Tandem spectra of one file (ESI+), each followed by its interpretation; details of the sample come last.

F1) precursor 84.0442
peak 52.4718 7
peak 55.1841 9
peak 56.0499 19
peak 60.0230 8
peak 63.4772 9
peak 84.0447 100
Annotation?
Mass differences fit CO to 56.0499. Ion C4H6NO+, likely [M+H]+ of C4H5NO; structure open. The spectrum may be mixed. RT = 1968 s Energy setting: 53.

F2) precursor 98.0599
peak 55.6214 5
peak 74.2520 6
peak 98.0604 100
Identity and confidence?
Tentative composition C5H8NO+. A better scan would help confirm this. RT = 1978 s Energy setting: 53.

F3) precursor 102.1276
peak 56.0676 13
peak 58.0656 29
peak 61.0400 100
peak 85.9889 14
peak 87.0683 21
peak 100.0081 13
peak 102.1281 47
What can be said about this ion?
Ion C6H16N+, likely [M+H]+ of C6H15N; structure open. Much of the strong signal is not assigned to this ion. The spectrum may be mixed. RT = 1975 s Energy setting: 53.

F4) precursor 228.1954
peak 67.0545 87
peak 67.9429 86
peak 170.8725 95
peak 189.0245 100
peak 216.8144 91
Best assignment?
Tentative composition C13H26NO2+. Much of the strong signal is not assigned to this ion. RT = 1972 s Energy setting: 53.

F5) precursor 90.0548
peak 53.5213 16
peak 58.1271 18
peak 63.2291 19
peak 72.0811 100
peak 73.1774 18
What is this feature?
Composition C3H8NO2+; not identified further. A better scan would help confirm this. Much of the strong signal is not assigned to this ion. RT = 1968 s Energy setting: 53.

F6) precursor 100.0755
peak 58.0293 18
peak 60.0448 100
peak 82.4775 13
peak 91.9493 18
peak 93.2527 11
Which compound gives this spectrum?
Mass differences fit C3H6 to 58.0293. Composition C5H10NO+; not identified further. Estimated probability 1.00. RT = 1968 s Energy setting: 53.

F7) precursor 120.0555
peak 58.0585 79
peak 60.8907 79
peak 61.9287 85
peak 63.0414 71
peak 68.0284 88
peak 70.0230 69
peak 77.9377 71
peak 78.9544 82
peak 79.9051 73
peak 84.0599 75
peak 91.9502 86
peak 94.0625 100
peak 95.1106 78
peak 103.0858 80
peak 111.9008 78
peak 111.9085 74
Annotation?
Composition C6H6N3+; not identified further. A better scan would help confirm this. Much of the strong signal is not assigned to this ion. RT = 1972 s Energy setting: 53.

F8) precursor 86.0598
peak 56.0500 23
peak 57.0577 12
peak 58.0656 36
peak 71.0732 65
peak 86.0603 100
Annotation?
Mass differences fit CO to 58.0656, CH2O to 56.0500. Ion C4H8NO+, likely [M+H]+ of C4H7NO; structure open. Estimated probability 0.88. RT = 1971 s Energy setting: 53.
Candidates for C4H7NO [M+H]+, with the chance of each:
  0.13 2-Pyrrolidinone, OC1=NCCC1
  0.04 1-(aziridin-1-yl)ethanone, CC(=O)N1CC1
  0.83 not listed

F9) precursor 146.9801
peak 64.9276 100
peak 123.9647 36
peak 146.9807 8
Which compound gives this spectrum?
Reads as inorganic or metal-containing ion. Estimated probability 0.65. RT = 1967 s Energy setting: 53.

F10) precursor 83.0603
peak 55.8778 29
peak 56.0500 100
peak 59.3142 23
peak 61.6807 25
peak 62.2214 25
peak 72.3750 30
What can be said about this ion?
Mass differences fit HCN to 56.0500. Composition C4H7N2+; not identified further. A better scan would help confirm this. Much of the strong signal is not assigned to this ion. RT = 1974 s Energy setting: 53.

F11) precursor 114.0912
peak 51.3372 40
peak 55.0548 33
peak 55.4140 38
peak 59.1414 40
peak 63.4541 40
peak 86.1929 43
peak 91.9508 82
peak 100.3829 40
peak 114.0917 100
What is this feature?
Tentative composition C6H12NO+. A better scan would help confirm this. Much of the strong signal is not assigned to this ion. RT = 1971 s Energy setting: 53.

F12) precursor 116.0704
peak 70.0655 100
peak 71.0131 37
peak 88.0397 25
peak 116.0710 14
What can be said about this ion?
Mass differences fit C2H4 to 88.0397, C2H7N to 71.0131, CH2O2 to 70.0655. Tentatively Proline, O=C(O)C1CCCN1 (C5H9NO2, [M+H]+). Likely class: Carboxylic acids and derivatives. Estimated probability 0.59. RT = 1975 s Energy setting: 53.
Candidates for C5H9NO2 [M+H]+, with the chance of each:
  0.59 Proline, O=C(O)C1CCCN1
  0.41 not listed

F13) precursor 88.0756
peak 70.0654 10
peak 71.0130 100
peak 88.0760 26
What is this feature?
Composition C4H10NO+; not identified further. Much of the strong signal is not assigned to this ion. The spectrum may be mixed. RT = 1975 s Energy setting: 53.

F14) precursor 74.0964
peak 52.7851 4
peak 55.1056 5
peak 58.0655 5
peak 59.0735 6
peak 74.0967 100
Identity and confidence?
Composition C4H12N+; not identified further. Likely class: Organonitrogen compounds. Estimated probability 1.00. RT = 1975 s Energy setting: 53.
Candidates, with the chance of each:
  0.30 Tetramethylammonium, C[N+](C)(C)C as [M]+
  0.09 N,N-Dimethylethylamine, CCN(C)C as [M+H]+
  0.61 not listed

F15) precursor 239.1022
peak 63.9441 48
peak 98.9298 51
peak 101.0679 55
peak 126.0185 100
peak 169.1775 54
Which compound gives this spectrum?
Composition C13H17ClNO+; not identified further. What was isolated is the M+1 isotope of that ion. RT = 1975 s Energy setting: 53.

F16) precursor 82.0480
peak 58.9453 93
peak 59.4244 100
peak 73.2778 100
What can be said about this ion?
Tentative composition C4H5N2+. What was isolated is the M+1 isotope of that ion. RT = 1968 s Energy setting: 53.

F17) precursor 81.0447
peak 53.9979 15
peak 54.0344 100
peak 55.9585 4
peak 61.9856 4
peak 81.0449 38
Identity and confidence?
Mass differences fit HCN to 54.0344. Ion C4H5N2+, likely [M+H]+ of C4H4N2; structure open. Estimated probability 0.71. RT = 1971 s Energy setting: 53.
Candidates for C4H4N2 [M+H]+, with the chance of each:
  0.37 Pyrimidine, c1cncnc1
  0.16 Pyrazine, c1cnccn1
  0.04 Pyridazine, c1ccnnc1
  0.43 not listed

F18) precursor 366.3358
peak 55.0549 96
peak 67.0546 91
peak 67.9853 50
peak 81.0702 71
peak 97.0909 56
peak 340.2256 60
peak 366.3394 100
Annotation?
Tentative composition C23H44NO2+. Estimated probability 0.85. RT = 1968 s Energy setting: 53.

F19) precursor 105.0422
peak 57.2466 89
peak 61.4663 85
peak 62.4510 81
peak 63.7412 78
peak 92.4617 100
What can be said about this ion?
Composition C4H6N2Na+; not identified further. This ion alone may not settle the call. Much of the strong signal is not assigned to this ion. RT = 1971 s Energy setting: 53.

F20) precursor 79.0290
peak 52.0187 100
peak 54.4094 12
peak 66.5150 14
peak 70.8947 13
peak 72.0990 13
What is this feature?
Mass differences fit HCN to 52.0187. Composition C4H3N2+; not identified further. Estimated probability 0.93. RT = 1975 s Energy setting: 53.
Candidates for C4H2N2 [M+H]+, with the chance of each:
  0.19 fumaronitrile, N#CC=CC#N
  0.81 not listed

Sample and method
Source: Rattus norvegicus
Instrument: Thermo Q Exactive Orbitrap
Material: serum
Health: control (group housed)
Time: 3 weeks treatment
Dose: 15 mg/kg/day
Treatment: fluoxetine
This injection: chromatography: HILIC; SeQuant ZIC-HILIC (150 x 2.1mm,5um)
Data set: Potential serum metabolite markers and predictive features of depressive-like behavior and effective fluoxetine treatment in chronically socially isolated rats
